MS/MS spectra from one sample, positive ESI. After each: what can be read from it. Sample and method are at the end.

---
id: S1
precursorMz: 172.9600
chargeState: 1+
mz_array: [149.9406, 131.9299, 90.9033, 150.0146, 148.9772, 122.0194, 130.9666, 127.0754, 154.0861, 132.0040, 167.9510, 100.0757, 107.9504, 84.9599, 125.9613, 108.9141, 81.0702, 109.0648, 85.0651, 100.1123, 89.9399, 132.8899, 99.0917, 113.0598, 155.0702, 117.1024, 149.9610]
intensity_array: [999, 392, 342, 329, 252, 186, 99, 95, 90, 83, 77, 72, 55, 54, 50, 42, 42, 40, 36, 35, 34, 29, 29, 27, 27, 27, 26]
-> Reads as inorganic or metal-containing ion. Retention time: 1.2 min.

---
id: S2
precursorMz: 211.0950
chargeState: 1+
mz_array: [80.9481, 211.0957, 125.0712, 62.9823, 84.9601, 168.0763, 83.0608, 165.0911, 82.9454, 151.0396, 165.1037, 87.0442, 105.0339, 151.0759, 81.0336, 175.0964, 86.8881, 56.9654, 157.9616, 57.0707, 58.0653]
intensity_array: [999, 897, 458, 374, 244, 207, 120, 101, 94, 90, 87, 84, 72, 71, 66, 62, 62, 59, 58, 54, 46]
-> The ion is C11H15O4+. This scan alone may not settle the call. Some main peaks are unassigned, so the spectrum may be mixed. Retention time: 1.4 min.

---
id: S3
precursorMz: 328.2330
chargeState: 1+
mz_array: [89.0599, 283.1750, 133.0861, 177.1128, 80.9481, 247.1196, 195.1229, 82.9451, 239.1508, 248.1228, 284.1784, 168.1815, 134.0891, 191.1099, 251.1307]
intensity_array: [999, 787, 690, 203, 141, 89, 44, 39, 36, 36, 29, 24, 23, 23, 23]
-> [M+NH4]+ of C14H30O7; best candidate, uncertain: CCOCCOCCOCCOCCOCCOCCO. Retention time: 1.4 min.
Chance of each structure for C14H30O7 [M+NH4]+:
  62% CCOCCOCCOCCOCCOCCOCCO
  38% something else
Assigned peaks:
  m/z 283.1750 C12H27O7+ (C2H7N lost)
  m/z 195.1229 C8H19O5+ (C6H15NO2 lost)
  m/z 177.1128 C8H17O4+ (C6H17NO3 lost)
  m/z 133.0861 C6H13O3+ (C8H21NO4 lost)
  m/z 89.0599 C4H9O2+

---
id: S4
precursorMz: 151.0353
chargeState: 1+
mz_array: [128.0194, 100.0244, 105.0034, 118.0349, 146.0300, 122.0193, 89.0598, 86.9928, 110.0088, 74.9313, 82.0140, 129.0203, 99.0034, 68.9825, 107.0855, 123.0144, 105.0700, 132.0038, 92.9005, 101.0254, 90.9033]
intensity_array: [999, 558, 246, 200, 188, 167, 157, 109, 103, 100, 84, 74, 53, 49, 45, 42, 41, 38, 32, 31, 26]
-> Likely magnesium adduct ion: MgC5H7N2O2+. This scan alone may not settle the call. Retention time: 1.2 min.

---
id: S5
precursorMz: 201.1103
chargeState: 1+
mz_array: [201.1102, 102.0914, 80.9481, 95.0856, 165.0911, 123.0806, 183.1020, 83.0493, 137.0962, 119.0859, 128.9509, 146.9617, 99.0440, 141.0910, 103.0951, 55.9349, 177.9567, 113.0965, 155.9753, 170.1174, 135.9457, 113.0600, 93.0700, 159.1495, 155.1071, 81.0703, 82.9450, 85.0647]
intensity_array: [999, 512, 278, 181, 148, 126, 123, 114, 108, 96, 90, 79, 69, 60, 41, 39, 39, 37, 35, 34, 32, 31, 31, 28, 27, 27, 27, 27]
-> Tentative composition C8H18NaO4+. May be an in-source fragment. Retention time: 1.5 min.

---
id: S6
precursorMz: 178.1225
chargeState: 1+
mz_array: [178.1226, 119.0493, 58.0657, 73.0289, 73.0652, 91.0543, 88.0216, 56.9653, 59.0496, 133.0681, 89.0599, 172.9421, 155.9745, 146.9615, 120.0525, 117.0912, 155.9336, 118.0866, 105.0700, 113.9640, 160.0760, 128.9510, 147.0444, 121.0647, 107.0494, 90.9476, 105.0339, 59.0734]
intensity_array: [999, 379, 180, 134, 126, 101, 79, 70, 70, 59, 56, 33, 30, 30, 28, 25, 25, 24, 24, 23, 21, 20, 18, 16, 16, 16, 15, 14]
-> Tentative composition C11H16NO+. Retention time: 1.4 min.
Chance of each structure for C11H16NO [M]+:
  25% trimethyl(phenacyl)azanium, C[N+](C)(C)CC(=O)c1ccccc1
  20% (2-formylphenyl)methyl-trimethylazanium, C[N+](C)(C)Cc1ccccc1C=O
  5% (3-formylphenyl)methyl-trimethylazanium, C[N+](C)(C)Cc1cccc(C=O)c1
  5% (4-formylphenyl)methyl-trimethylazanium, C[N+](C)(C)Cc1ccc(C=O)cc1
  45% something else
Assigned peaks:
  m/z 178.1226 C11H16NO+ (precursor)
  m/z 121.0647 C8H9O+ (C3H7N lost)
  m/z 119.0493 C8H7O+ (C3H9N lost)
  m/z 107.0494 C7H7O+ (C4H9N lost)
  m/z 105.0700 C8H9+ (C3H7NO lost)
  m/z 105.0339 C7H5O+ (C4H11N lost)
  m/z 91.0543 C7H7+ (C4H9NO lost)
  m/z 73.0652 C4H9O+ (C7H7N lost)
  m/z 59.0496 C3H7O+ (C8H9N lost)
  m/z 58.0657 C3H8N+ (C8H8O lost)

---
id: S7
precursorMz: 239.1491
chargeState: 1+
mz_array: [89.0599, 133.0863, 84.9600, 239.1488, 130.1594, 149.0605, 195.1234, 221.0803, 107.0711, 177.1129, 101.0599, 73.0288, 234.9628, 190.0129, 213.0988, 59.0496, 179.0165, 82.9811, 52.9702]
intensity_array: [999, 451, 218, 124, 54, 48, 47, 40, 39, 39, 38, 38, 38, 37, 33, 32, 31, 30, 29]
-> [M+H]+ of C10H22O6; probably pentaethylene glycol, OCCOCCOCCOCCOCCO or a near isomer. Retention time: 1.5 min.
Chance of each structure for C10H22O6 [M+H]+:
  43% pentaethylene glycol, OCCOCCOCCOCCOCCO
  57% something else
Assigned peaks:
  m/z 239.1488 C10H23O6+ (precursor)
  m/z 195.1234 C8H19O5+ (C2H4O lost)
  m/z 133.0863 C6H13O3+ (C4H10O3 lost)
  m/z 89.0599 C4H9O2+ (C6H14O4 lost)

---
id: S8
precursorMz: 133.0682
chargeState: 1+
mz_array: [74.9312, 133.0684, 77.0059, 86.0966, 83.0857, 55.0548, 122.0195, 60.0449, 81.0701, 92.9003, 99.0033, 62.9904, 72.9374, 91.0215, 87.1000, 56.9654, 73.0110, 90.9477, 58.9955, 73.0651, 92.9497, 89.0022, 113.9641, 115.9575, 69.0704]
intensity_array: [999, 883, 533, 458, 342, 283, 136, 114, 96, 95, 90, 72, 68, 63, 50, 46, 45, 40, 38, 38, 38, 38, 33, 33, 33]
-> Losses from the precursor: C4H8 to 77.0059. Low-mass fragments fit 83.0857 C6H11+, 55.0548 C4H7+. Formula: undetermined. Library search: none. Retention time: 1.4 min.

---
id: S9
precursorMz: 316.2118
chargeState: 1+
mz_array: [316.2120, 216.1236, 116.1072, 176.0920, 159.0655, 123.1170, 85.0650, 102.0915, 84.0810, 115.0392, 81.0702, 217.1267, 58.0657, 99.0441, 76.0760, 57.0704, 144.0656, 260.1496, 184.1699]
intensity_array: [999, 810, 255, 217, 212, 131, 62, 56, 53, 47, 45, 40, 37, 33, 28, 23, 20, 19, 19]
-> [M+H]+ of C16H29NO5; best candidate, uncertain: COC(=O)CCC(=O)OCCN1C(C)(C)CC(O)CC1(C)C. Retention time: 1.4 min.
Chance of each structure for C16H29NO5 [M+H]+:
  64% COC(=O)CCC(=O)OCCN1C(C)(C)CC(O)CC1(C)C
  6% C=C(CC(=O)OC)OOCCN1C(C)(C)CC(O)CC1(C)C
  3% COC(=O)CCC(=O)OCCN1C(C)(C)CCC(O)C1(C)C
  27% something else
Assigned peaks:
  m/z 316.2120 C16H30NO5+ (precursor)
  m/z 216.1236 C10H18NO4+ (C6H12O lost)
  m/z 176.0920 C7H14NO4+ (C9H16O lost)
  m/z 159.0655 C7H11O4+ (C9H19NO lost)
  m/z 123.1170 C9H15+ (C7H15NO5 lost)
  m/z 116.1072 C6H14NO+
  m/z 115.0392 C5H7O3+
  m/z 102.0915 C5H12NO+
  m/z 99.0441 C5H7O2+
  m/z 85.0650 C5H9O+
  m/z 84.0810 C5H10N+
  m/z 81.0702 C6H9+
  m/z 58.0657 C3H8N+

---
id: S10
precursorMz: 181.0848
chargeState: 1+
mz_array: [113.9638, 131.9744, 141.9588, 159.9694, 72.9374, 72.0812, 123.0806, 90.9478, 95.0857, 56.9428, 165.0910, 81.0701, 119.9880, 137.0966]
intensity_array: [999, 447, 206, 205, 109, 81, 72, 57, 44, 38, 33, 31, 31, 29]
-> Reads as inorganic or metal-containing ion. Retention time: 1.3 min.

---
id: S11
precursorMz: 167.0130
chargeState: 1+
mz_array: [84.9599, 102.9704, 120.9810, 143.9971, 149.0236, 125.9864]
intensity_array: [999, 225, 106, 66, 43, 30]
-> Reads as inorganic or metal-containing ion. Retention time: 1.4 min.

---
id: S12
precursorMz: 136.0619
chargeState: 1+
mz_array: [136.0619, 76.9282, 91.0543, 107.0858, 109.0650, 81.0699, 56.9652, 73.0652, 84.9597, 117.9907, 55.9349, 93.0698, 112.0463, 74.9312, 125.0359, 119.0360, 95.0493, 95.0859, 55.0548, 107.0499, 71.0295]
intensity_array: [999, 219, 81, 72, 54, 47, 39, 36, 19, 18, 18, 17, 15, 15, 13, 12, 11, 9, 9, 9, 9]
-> Tentative composition C5H6N5+. This scan alone may not settle the call. Retention time: 1.3 min.

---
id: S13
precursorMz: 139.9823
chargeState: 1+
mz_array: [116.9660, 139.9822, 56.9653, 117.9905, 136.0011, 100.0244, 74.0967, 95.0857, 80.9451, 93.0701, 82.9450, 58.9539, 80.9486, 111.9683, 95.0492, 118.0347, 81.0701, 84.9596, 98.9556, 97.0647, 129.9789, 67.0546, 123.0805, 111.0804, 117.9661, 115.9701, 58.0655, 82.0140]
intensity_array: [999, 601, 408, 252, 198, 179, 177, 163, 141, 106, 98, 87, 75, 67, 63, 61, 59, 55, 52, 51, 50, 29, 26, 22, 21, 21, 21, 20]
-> Formula: undetermined. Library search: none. Retention time: 1.5 min.

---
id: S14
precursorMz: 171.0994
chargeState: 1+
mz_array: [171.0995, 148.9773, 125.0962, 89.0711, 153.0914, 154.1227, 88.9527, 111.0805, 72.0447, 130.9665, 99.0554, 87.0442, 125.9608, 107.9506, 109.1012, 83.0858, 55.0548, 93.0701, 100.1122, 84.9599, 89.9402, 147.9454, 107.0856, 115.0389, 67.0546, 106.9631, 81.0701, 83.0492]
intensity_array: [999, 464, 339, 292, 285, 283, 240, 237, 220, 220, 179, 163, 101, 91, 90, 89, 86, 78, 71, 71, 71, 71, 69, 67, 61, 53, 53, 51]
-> The ion is C7H16NaO3+. Another ion of the same compound would help confirm this. Retention time: 1.5 min.

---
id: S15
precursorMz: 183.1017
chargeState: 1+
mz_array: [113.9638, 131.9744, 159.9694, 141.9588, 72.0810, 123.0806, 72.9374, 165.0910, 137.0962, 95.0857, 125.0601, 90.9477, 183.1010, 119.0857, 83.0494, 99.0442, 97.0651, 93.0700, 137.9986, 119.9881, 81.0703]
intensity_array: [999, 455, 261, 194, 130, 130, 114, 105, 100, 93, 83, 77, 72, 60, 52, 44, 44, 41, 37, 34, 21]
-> Reads as inorganic or metal-containing ion. Retention time: 1.5 min.

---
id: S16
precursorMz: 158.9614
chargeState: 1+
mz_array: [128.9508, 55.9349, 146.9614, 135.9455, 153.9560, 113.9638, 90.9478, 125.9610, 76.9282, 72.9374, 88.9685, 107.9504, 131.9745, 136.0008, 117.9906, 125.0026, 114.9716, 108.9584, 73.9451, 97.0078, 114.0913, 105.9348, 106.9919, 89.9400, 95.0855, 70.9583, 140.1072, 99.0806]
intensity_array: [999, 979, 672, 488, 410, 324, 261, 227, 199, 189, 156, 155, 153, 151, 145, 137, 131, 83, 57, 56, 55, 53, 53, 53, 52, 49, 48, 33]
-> Reads as inorganic or metal-containing ion. Retention time: 1.3 min.

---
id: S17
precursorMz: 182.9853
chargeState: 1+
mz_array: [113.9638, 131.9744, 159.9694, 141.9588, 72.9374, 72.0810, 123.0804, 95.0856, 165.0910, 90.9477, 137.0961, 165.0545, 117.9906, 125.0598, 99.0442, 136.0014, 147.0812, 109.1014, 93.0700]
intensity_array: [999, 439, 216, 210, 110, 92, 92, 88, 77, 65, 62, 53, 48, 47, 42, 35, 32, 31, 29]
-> Likely iron adduct ion: FeC5H7N2O2+. This scan alone may not settle the call. Retention time: 1.4 min.

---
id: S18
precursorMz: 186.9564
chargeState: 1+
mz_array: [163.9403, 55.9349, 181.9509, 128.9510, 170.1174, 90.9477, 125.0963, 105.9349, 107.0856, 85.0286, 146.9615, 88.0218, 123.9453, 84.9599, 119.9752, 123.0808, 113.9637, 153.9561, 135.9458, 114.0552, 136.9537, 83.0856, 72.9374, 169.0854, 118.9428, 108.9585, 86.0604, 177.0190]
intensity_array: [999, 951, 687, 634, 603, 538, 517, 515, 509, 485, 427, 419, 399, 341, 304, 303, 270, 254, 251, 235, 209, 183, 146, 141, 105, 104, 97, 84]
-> Reads as inorganic or metal-containing ion. Retention time: 1.3 min.

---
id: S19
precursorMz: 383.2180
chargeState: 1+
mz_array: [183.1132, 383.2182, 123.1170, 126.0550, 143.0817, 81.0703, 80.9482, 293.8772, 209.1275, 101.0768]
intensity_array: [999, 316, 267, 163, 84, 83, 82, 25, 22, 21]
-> Tentative composition C19H31N2O6+. Retention time: 1.5 min.
Chance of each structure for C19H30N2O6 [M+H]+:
  14% CC1(C)CC(OC(=O)CCC(=O)O)CC(C)(C)N1CCN1C(=O)CCC1=O (in silico)
  86% something else
Assigned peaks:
  m/z 383.2182 C19H31N2O6+ (precursor)
  m/z 183.1132 C9H15N2O2+
  m/z 143.0817 C6H11N2O2+
  m/z 126.0550 C6H8NO2+
  m/z 123.1170 C9H15+
  m/z 81.0703 C6H9+

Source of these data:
Source given for the study: environmental samples
Acquired on: Q Exactive
Study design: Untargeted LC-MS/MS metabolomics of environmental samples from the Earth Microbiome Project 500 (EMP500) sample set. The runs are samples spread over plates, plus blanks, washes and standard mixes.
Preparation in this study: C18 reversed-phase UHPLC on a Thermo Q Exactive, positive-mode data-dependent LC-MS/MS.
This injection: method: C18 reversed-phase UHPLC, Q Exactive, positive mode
Study: EMP 500 Metabolomics
Keywords: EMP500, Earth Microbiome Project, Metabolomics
